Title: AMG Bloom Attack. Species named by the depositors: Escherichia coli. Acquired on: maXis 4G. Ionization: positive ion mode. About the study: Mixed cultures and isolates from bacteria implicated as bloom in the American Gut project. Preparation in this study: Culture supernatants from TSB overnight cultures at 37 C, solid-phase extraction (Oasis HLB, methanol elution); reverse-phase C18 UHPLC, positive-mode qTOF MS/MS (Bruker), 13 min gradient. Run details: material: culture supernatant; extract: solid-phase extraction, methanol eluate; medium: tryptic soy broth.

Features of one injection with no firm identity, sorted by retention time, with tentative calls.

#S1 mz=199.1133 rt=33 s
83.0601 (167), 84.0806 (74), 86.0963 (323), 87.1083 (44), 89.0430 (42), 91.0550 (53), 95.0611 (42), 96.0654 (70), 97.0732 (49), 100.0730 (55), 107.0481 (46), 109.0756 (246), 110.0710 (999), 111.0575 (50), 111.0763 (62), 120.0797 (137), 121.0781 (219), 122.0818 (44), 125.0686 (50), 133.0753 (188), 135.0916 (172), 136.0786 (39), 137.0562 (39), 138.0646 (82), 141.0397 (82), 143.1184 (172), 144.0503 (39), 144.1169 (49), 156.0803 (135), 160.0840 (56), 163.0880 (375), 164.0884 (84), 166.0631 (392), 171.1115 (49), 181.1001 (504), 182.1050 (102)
Unknown.

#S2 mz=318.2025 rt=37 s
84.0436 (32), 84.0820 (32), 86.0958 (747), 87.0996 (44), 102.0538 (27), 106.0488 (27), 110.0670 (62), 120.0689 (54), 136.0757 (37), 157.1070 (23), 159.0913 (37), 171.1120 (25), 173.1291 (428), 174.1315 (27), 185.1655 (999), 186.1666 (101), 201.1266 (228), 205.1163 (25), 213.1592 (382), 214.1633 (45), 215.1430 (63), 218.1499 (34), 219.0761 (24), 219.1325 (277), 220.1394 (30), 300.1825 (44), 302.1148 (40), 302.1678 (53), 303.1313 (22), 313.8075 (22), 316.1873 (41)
Ion C14H28N3O5+, likely [M+H]+ of C14H27N3O5; structure open. Estimated probability 0.98.
Annotated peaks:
- m/z 302.1678 C13H24N3O5+ (loss of CH4)
- m/z 219.1325 C9H19N2O4+ (loss of C5H9NO)
- m/z 213.1592 C11H21N2O2+ (loss of C3H7NO3)
- m/z 185.1655 C10H21N2O+ (loss of C4H7NO4)
- m/z 173.1291 C8H17N2O2+ (loss of C6H11NO3)
- m/z 86.0958 C5H12N+
Candidates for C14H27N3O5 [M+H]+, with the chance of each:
- Val-Leu-Ser, CC(C)CC(NC(=O)C(N)C(C)C)C(=O)NC(CO)C(=O)O (0.06)
- Val-Ile-Ser, CCC(C)C(NC(=O)C(N)C(C)C)C(=O)NC(CO)C(=O)O (0.04)
- Leu-Val-Ser, CC(C)CC(N)C(=O)NC(C(=O)NC(CO)C(=O)O)C(C)C (0.04)
- something else (0.86)

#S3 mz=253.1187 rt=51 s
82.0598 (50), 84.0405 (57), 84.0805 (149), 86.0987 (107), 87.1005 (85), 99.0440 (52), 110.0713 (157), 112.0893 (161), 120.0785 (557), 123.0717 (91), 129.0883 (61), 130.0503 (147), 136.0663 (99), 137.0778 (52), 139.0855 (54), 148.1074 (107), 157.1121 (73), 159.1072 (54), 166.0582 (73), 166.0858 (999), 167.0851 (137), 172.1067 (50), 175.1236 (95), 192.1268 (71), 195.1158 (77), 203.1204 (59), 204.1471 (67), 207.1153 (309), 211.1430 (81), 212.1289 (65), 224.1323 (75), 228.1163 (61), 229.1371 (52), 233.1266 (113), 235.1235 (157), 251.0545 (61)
Ion C12H17N2O4+, likely [M+H]+ of C12H16N2O4; structure open. Likely class: Carboxylic acids and derivatives. Estimated probability 0.83.
Annotated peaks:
- m/z 175.1236 C11H15N2+ (loss of CH2O4)
- m/z 166.0858 C9H12NO2+ (loss of C3H5NO2)
- m/z 139.0855 C7H11N2O+ (loss of C5H6O3)
- m/z 130.0503 C5H8NO3+ (loss of C7H9NO)
- m/z 99.0440 C5H7O2+ (loss of C7H10N2O2)
- m/z 84.0805 C5H10N+ (loss of C7H7NO4)
Candidates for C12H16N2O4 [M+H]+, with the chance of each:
- Ser-phe, NC(CO)C(=O)NC(Cc1ccccc1)C(=O)O (0.20)
- something else (0.80)

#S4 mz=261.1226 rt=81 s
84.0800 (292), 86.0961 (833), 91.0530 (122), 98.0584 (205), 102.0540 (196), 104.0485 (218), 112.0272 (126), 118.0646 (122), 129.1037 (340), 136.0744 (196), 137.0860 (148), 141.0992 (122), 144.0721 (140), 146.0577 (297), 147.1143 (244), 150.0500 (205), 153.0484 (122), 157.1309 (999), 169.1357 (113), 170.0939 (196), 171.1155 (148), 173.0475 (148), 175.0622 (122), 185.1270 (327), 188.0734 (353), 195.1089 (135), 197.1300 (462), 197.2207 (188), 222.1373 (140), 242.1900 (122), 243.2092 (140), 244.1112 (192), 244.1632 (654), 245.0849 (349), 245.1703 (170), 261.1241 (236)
Ion formula C14H17N2O3+; adduct and structure open. This scan alone may not settle the call. Some main peaks are unassigned, so the spectrum may be mixed.

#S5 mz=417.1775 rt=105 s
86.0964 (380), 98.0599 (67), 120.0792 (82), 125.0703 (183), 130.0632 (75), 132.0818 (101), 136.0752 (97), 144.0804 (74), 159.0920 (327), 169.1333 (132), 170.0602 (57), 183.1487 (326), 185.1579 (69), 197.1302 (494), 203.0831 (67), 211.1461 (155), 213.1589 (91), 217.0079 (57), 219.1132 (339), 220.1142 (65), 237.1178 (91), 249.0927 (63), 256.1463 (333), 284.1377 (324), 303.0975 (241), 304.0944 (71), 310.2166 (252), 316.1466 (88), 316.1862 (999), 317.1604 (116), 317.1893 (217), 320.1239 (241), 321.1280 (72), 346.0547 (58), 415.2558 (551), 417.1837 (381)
Likely O=C(O)CC(NC(=O)C(Cc1c[nH]c2ccccc12)NC(=O)C1CCCN1)C(=O)O or a close isomer (C20H24N4O6, [M+H]+). Estimated probability 0.75.
Annotated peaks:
- m/z 320.1239 C15H18N3O5+ (loss of C5H7NO)
- m/z 317.1604 C16H21N4O3+ (loss of C4H4O3)
- m/z 303.0975 C15H15N2O5+ (loss of C5H10N2O)
- m/z 284.1377 C16H18N3O2+ (loss of C4H7NO4)
- m/z 256.1463 C15H18N3O+ (loss of C5H7NO5)
- m/z 249.0927 C17H13O2+ (loss of C3H12N4O4)
- m/z 237.1178 C7H17N4O5+ (loss of C13H8O)
- m/z 219.1132 C12H15N2O2+ (loss of C8H10N2O4)
- m/z 211.1461 C16H19+
- m/z 197.1302 C15H17+
- m/z 183.1487 C10H19N2O+
- m/z 170.0602 C11H8NO+
- m/z 169.1333 C9H17N2O+
- m/z 159.0920 C10H11N2+
- m/z 144.0804 C10H10N+
- m/z 136.0752 C8H10NO+
- m/z 132.0818 C9H10N+
- m/z 130.0632 C9H8N+
- m/z 125.0703 C6H9N2O+
- m/z 120.0792 C8H10N+
- m/z 98.0599 C5H8NO+
- m/z 86.0964 C5H12N+
Candidates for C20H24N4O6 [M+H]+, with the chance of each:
- O=C(O)CC(NC(=O)C(Cc1c[nH]c2ccccc12)NC(=O)C1CCCN1)C(=O)O (0.75)
- something else (0.25)

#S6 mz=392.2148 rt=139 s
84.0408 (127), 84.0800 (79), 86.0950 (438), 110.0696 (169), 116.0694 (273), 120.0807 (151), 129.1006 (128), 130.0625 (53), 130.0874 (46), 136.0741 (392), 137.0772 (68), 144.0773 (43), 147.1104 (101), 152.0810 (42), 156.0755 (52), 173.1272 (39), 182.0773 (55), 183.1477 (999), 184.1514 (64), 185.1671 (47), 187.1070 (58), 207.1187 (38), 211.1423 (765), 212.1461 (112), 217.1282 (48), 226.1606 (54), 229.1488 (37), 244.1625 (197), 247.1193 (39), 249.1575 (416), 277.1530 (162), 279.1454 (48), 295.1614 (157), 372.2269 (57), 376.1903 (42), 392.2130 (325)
Tentatively Pro-Leu-Tyr, CC(C)CC(NC(=O)C1CCCN1)C(=O)NC(Cc1ccc(O)cc1)C(=O)O or a related isomer (C20H29N3O5, [M+H]+). Estimated probability 0.51.
Annotated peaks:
- m/z 392.2130 precursor
- m/z 295.1614 C15H23N2O4+ (loss of C5H7NO)
- m/z 277.1530 C15H21N2O3+ (loss of C5H9NO2)
- m/z 249.1575 C14H21N2O2+ (loss of C6H9NO3)
- m/z 244.1625 C11H22N3O3+ (loss of C9H8O2)
- m/z 226.1606 C16H20N+ (loss of C4H10N2O5)
- m/z 211.1423 C11H19N2O2+ (loss of C9H11NO3)
- m/z 187.1070 C8H15N2O3+
- m/z 183.1477 C10H19N2O+
- m/z 182.0773 C4H12N3O5+
- m/z 156.0755 C6H10N3O2+
- m/z 152.0810 C7H10N3O+
- m/z 144.0773 C5H10N3O2+
- m/z 136.0741 C8H10NO+
- m/z 130.0874 C6H12NO2+
- m/z 129.1006 C6H13N2O+
- m/z 120.0807 C8H10N+
- m/z 116.0694 C5H10NO2+
- m/z 110.0696 C5H8N3+
- m/z 86.0950 C5H12N+
- m/z 84.0800 C5H10N+
Candidates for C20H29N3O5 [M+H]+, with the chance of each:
- Pro-Leu-Tyr, CC(C)CC(NC(=O)C1CCCN1)C(=O)NC(Cc1ccc(O)cc1)C(=O)O (0.13)
- Pro-Ile-Tyr, CCC(C)C(NC(=O)C1CCCN1)C(=O)NC(Cc1ccc(O)cc1)C(=O)O (0.07)
- something else (0.80)

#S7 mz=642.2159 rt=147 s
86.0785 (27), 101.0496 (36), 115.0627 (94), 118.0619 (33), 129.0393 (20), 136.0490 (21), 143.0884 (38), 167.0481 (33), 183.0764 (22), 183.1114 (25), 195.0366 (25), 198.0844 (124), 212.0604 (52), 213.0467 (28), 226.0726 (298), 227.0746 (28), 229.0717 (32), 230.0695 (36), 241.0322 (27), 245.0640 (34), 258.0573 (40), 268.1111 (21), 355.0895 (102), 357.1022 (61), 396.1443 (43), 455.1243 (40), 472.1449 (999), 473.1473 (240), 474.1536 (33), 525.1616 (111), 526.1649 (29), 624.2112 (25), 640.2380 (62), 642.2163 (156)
Tentative formulas, best first: C30H37NNaO13+, score 0.16.

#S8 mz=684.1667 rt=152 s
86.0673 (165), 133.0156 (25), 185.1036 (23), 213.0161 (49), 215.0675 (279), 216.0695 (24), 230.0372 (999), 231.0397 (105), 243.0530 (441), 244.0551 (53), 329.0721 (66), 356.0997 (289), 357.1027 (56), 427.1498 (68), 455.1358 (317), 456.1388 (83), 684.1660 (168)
Tentative formulas, best first: C22H38NO21S+, score 0.27.

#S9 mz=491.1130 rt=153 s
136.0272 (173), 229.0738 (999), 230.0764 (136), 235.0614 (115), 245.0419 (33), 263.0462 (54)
Tentative formulas, best first: C22H23N2O9S+, score 0.09.

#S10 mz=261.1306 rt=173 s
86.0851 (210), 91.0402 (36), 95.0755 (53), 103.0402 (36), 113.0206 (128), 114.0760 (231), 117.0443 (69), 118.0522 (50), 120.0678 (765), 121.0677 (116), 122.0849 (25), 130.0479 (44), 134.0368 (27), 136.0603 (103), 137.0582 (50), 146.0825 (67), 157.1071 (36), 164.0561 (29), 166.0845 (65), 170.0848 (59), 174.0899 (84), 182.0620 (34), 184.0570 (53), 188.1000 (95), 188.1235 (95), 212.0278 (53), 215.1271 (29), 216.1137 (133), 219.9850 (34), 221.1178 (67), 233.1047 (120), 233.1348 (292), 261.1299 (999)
Precursor loses CO to 233.1348.

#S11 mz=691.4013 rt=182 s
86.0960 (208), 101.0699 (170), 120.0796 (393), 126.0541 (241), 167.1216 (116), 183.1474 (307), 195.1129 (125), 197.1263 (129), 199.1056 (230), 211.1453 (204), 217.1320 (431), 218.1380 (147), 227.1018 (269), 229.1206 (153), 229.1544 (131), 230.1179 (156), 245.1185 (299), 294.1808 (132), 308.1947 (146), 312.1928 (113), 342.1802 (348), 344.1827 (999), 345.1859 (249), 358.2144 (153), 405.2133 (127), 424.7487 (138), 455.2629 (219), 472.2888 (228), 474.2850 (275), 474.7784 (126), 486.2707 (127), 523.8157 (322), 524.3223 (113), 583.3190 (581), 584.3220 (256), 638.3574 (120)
Low-mass fragments fit 101.0699 C4H9N2O+, 86.0960 C5H12N+.

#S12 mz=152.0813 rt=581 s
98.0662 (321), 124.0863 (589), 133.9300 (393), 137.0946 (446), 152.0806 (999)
Ion formula probably C7H10N3O+.

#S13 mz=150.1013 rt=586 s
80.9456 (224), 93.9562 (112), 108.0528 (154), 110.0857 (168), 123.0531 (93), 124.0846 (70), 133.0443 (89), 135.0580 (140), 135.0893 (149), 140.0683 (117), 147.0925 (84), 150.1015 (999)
Ion formula probably C8H12N3+. This scan alone may not settle the call.

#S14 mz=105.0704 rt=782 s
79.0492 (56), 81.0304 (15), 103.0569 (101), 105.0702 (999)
Ion formula C8H9+; adduct and structure open. This scan alone may not settle the call.
